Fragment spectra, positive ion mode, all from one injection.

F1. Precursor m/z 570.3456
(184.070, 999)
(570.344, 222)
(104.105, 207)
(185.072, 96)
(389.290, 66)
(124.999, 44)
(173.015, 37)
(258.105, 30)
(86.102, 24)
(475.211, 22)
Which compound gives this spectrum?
Tentative composition C30H51NO7P+. The selected precursor is its M+2 isotope peak. RT 7.1 min.

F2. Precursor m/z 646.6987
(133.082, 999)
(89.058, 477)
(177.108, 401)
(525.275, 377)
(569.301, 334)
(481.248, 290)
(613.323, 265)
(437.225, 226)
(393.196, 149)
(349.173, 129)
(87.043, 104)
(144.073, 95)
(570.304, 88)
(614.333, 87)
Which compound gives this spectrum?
By mass alone: 89.058 C4H9O2+, 87.043 C4H7O2+. RT 4.7 min.

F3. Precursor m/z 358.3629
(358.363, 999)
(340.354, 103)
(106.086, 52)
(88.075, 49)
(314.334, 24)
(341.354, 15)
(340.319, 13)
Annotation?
Neutral losses: H2O to 340.354. By mass alone: 106.086 C4H12NO2+, 88.075 C4H10NO+. RT 7.7 min.

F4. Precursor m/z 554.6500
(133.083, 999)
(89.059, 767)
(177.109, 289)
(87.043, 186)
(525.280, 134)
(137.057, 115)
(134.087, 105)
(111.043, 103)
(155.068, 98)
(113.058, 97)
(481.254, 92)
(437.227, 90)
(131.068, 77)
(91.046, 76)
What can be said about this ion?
By mass alone: 89.059 C4H9O2+, 87.043 C4H7O2+. RT 4.6 min.

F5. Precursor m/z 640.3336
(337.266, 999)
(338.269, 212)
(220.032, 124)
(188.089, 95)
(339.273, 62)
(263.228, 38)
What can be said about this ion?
[2M+NH4]+ of C19H21NO3; best candidate, uncertain: Piperettine, O=C(C=CC=CC=Cc1ccc2c(c1)OCO2)N1CCCCC1. This ion alone may not settle the call. (p = 0.53). RT 6.5 min.

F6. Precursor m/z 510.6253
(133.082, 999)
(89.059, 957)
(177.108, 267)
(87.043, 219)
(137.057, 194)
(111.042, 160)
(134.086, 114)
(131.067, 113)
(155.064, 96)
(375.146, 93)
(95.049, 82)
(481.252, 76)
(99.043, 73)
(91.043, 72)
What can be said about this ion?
By mass alone: 89.059 C4H9O2+, 87.043 C4H7O2+. RT 4.6 min.

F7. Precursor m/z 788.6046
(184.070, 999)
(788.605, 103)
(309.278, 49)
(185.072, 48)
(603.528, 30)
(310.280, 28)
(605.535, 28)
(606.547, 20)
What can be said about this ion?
Tentative composition C44H85NO8P+. The selected precursor is its M+2 isotope peak. RT 8.2 min.

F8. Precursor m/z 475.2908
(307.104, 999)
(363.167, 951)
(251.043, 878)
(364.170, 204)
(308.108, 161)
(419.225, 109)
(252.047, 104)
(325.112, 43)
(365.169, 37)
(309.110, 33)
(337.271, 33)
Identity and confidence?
Tentative composition C28H44O4P+. A better scan would help confirm this. Much of the strong signal is not assigned to this ion. RT 8.2 min.

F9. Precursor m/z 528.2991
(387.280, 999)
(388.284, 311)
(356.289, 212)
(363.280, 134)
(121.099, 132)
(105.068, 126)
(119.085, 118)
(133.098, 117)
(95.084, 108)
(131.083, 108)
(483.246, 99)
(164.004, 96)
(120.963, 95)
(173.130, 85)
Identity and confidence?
Neutral losses: C2H8NO4P to 387.280. RT 6.9 min.

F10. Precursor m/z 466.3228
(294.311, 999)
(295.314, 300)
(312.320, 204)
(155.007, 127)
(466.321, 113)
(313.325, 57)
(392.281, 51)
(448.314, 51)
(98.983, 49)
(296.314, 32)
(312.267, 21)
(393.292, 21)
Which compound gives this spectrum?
Tentative composition C23H49NO6P+. A better scan would help confirm this. RT 7.8 min.

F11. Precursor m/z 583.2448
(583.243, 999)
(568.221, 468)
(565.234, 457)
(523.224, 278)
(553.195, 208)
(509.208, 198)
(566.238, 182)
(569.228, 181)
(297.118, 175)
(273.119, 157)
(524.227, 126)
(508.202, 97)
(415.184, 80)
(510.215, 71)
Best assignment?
Neutral losses: H2O to 565.234, C2H4O2 to 523.224. Candidate ion formulas, none certain: C34H35N2O7+, score 0.27. RT 6.3 min.

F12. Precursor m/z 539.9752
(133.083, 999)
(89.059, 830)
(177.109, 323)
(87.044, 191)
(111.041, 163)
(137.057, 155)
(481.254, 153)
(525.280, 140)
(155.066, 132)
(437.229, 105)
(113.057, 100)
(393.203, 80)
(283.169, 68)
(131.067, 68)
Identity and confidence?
By mass alone: 89.059 C4H9O2+, 87.044 C4H7O2+. RT 4.6 min.

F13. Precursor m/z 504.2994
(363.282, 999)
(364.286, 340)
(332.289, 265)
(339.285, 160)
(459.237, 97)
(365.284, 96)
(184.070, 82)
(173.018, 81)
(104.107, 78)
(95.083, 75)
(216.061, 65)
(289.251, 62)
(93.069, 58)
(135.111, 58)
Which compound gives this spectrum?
Neutral losses: C2H8NO4P to 363.282. By mass alone: 104.107 C5H14NO+. RT 7.0 min.

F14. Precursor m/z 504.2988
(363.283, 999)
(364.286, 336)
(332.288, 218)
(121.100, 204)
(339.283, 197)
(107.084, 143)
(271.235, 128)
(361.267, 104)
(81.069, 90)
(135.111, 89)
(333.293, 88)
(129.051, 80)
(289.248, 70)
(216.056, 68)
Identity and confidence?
Neutral losses: C2H8NO4P to 363.283. By mass alone: 135.111 C5H15N2O2+. RT 7.0 min.

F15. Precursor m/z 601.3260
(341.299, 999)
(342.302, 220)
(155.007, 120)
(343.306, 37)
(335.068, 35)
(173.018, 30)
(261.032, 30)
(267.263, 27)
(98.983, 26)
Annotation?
Probably LPI 18:0, C27H53O12P, as [M+H]+. (p = 0.80). RT 7.3 min.

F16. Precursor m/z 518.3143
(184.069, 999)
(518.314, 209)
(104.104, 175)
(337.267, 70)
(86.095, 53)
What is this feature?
Tentative composition C24H50NNaO7P+. This ion alone may not settle the call. (p = 0.85). RT 6.5 min.
Peaks: 518.314 precursor; 86.095 C5H12N+

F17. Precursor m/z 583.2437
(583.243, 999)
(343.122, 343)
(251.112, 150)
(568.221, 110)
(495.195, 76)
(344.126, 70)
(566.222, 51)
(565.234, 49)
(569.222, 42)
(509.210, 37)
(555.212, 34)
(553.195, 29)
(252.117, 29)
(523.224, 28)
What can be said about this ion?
Neutral losses: NH3 to 566.222, H2O to 565.234. RT 6.0 min.

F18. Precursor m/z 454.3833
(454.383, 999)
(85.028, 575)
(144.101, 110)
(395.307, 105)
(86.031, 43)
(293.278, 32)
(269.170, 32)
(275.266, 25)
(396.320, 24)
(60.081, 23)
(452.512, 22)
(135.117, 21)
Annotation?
A weak lead: CAR 20:1, C27H52NO4, [M]+. (p = 0.61). RT 8.1 min.
Peaks: 454.383 precursor; 144.101 C7H14NO2+; 85.028 C4H5O2+

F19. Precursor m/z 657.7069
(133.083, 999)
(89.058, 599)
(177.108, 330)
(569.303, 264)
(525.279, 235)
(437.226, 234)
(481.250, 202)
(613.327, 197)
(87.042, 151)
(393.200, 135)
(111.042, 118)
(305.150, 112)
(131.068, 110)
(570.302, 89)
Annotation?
By mass alone: 89.058 C4H9O2+, 87.042 C4H7O2+. RT 4.8 min.

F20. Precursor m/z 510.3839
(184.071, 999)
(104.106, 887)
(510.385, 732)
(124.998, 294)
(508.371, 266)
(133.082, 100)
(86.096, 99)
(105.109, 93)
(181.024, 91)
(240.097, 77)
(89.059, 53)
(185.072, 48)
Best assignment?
By mass alone: 104.106 C5H14NO+, 89.059 C4H9O2+, 86.096 C5H12N+. RT 7.8 min.

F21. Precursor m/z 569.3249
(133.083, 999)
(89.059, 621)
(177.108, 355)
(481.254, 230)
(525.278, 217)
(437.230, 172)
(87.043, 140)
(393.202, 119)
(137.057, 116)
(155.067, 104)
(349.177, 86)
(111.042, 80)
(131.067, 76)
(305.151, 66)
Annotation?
By mass alone: 89.059 C4H9O2+, 87.043 C4H7O2+. RT 4.6 min.

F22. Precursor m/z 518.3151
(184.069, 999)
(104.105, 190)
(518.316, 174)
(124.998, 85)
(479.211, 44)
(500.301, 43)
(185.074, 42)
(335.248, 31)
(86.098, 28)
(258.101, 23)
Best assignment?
Tentative composition C24H50NNaO7P+. This ion alone may not settle the call. (p = 0.72). RT 6.5 min.

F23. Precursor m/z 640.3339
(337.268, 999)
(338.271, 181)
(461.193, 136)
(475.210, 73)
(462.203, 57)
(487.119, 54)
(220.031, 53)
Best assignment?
Tentative composition C29H53NO12P+. The selected precursor is its M+2 isotope peak. (p = 0.63). RT 6.5 min.

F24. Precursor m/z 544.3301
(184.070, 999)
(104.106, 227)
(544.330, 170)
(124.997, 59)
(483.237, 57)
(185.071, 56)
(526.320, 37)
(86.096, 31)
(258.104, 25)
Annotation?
By mass alone: 104.106 C5H14NO+. RT 6.8 min.

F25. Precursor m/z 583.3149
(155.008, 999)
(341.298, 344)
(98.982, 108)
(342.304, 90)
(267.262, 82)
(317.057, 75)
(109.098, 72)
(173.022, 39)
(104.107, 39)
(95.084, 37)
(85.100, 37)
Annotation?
Probably LPI 18:0, C27H53O12P, as [M+H-H2O]+. (p = 0.78). RT 7.4 min.
Peaks: 155.008 C3H8O5P+

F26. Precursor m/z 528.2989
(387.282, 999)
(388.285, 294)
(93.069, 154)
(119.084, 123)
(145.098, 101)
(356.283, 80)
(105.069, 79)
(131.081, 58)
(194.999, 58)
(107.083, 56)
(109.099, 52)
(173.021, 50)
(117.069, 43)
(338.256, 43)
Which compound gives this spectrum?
Tentative composition C27H45NO7P+. The selected precursor is its M+2 isotope peak. (p = 0.56). RT 6.8 min.

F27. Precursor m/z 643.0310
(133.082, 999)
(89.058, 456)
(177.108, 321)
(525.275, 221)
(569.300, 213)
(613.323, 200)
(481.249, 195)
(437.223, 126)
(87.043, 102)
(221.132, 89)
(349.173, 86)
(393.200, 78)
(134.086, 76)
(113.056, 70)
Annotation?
By mass alone: 89.058 C4H9O2+, 87.043 C4H7O2+. RT 4.7 min.

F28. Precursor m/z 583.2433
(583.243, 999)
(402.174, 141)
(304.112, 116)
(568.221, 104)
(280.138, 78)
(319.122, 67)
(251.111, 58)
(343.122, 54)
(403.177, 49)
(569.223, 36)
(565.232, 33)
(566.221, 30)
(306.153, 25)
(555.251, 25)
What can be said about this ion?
Neutral losses: NH3 to 566.221, H2O to 565.232, CO to 555.251. Candidate ion formulas, none certain: C34H35N2O7+, score 0.17. RT 5.9 min.

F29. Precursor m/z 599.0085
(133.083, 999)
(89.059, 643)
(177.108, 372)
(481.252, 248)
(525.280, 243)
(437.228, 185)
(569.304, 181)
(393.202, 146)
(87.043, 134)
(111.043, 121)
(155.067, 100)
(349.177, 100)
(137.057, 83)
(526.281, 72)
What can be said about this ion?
By mass alone: 89.059 C4H9O2+, 87.043 C4H7O2+. RT 4.7 min.

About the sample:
Source given for the study: food metagenome
Mass spectrometer: maXis
Run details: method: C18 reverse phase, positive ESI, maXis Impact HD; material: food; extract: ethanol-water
Study: GFOP - Food - Plate1-26;28
Repository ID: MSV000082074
